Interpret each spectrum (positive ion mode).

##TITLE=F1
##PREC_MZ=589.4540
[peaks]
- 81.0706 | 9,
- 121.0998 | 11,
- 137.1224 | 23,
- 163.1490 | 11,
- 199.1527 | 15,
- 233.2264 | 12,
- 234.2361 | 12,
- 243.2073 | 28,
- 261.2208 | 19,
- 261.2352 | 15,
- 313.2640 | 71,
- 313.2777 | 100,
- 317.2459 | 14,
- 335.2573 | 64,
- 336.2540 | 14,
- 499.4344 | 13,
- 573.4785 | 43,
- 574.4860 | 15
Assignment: Fragments with one fitting formula: 163.1490 C12H19+, 81.0706 C6H9+. RT = 427 s

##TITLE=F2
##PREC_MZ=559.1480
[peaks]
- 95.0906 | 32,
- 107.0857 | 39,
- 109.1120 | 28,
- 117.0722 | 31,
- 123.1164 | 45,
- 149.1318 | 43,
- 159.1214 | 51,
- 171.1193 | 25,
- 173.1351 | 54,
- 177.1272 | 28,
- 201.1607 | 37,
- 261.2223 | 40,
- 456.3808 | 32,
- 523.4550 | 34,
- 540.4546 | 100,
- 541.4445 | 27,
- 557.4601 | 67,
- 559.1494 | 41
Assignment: Fragments with one fitting formula: 123.1164 C9H15+, 107.0857 C8H11+. RT = 429 s

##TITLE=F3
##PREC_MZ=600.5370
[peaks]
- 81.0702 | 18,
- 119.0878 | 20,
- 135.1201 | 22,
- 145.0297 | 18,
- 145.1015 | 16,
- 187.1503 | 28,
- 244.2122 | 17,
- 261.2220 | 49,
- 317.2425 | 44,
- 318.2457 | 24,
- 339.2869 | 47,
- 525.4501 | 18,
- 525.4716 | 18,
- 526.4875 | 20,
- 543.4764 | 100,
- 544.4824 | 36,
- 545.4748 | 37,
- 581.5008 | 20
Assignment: Fragments with one fitting formula: 145.1015 C11H13+, 81.0702 C6H9+. RT = 428 s

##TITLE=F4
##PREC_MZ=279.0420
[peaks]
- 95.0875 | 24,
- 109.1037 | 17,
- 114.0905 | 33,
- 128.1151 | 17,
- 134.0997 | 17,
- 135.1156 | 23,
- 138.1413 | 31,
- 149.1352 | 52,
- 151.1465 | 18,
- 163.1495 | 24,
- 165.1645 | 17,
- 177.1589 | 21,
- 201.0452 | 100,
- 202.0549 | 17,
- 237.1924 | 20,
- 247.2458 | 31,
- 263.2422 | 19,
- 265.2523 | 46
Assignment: Unknown. RT = 427 s

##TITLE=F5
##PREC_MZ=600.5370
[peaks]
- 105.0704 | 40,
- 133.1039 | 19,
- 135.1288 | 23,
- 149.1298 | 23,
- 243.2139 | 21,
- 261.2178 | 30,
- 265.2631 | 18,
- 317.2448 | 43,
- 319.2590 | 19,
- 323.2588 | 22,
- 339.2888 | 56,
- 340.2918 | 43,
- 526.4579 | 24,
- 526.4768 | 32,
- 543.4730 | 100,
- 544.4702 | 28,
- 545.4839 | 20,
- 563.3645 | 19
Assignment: Fragments with one fitting formula: 105.0704 C8H9+. RT = 429 s

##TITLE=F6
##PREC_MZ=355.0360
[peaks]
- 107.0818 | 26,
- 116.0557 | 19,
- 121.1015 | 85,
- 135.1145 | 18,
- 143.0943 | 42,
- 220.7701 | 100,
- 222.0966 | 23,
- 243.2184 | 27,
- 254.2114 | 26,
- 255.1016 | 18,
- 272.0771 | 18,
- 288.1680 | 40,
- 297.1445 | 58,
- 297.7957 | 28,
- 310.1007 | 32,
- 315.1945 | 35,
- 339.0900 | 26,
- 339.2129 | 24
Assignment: Fragments with one fitting formula: 121.1015 C9H13+, 107.0818 C3H11N2O2+. RT = 428 s

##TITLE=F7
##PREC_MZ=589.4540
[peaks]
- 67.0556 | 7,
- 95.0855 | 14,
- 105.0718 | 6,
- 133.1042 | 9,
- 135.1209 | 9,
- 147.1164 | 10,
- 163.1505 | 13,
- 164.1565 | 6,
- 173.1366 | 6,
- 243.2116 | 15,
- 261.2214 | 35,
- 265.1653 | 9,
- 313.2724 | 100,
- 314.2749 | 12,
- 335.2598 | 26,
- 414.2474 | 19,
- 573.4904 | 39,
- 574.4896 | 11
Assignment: Fragments with one fitting formula: 147.1164 C11H15+, 95.0855 C7H11+. RT = 428 s

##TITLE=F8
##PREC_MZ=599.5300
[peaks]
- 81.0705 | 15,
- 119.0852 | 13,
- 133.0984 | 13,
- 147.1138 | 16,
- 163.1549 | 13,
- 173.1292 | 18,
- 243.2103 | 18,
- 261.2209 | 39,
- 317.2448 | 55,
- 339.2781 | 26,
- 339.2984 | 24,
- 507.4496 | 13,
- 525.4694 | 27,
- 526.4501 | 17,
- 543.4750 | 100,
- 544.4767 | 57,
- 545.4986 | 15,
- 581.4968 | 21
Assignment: Precursor loses 3 H2O to 545.4986. Fragments with one fitting formula: 173.1292 C8H17N2O2+, 119.0852 C9H11+, 81.0705 C6H9+. RT = 427 s

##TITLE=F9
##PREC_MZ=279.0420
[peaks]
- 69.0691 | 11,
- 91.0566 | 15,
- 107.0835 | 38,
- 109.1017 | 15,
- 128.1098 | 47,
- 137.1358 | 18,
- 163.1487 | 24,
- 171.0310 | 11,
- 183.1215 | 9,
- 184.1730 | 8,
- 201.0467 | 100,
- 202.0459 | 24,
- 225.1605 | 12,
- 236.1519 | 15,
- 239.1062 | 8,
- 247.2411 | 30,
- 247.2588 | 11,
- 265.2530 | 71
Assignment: Not annotated. RT = 428 s

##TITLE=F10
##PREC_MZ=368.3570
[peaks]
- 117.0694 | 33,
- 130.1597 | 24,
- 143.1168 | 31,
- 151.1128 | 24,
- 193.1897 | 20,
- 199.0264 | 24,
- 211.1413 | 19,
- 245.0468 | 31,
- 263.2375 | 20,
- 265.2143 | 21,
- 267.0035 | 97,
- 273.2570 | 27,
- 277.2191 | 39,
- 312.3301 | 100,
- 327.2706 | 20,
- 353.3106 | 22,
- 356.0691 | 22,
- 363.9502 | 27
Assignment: Likely siloxane background ion. This scan alone may not settle the call. Confidence 0.93. RT = 429 s

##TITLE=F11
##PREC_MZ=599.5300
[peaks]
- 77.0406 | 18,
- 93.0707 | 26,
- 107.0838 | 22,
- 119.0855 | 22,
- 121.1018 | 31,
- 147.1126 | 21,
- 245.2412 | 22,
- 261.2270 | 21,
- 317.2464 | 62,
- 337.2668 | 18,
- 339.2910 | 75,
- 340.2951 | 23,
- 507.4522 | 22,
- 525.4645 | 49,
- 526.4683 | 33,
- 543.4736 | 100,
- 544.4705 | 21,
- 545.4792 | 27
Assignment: Fragments with one fitting formula: 147.1126 C6H15N2O2+, 121.1018 C9H13+, 119.0855 C9H11+, 93.0707 C7H9+. RT = 429 s

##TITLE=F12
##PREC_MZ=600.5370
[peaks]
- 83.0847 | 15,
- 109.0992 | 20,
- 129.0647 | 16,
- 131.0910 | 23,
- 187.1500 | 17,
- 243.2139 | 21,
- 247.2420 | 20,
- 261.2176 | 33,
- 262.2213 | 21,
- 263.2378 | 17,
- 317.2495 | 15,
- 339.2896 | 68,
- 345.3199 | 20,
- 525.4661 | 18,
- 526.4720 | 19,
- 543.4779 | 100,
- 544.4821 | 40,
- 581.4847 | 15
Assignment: Best ion formula, uncertain: C39H70NO3+. RT = 427 s

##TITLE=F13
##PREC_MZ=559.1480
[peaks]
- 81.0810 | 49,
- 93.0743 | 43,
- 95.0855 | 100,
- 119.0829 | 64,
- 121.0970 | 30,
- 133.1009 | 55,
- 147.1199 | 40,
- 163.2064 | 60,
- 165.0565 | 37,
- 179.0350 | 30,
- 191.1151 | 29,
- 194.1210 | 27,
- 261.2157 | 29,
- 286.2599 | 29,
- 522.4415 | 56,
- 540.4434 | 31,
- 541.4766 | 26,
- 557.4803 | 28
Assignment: Fragments with one fitting formula: 133.1009 C10H13+, 121.0970 C4H13N2O2+, 95.0855 C7H11+. RT = 428 s

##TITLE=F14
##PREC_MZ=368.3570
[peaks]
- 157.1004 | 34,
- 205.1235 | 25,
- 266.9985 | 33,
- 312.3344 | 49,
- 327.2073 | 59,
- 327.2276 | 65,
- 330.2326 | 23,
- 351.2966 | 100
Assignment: Likely siloxane background ion. This scan alone may not settle the call. Confidence 0.93. RT = 428 s

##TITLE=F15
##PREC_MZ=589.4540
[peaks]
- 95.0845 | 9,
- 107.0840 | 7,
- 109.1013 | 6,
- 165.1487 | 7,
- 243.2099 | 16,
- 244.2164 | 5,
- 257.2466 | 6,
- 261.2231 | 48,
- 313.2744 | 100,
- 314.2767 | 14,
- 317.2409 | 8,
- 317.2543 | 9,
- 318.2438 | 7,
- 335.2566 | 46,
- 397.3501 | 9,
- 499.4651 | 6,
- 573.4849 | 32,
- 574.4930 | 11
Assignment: Fragments with one fitting formula: 109.1013 C8H13+. RT = 426 s

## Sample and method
Sample origin: Lecanicillium psalliotae
Mass spectrometer: Xevo TQ MS
Run details: medium: brown rice; strain: H35
Title: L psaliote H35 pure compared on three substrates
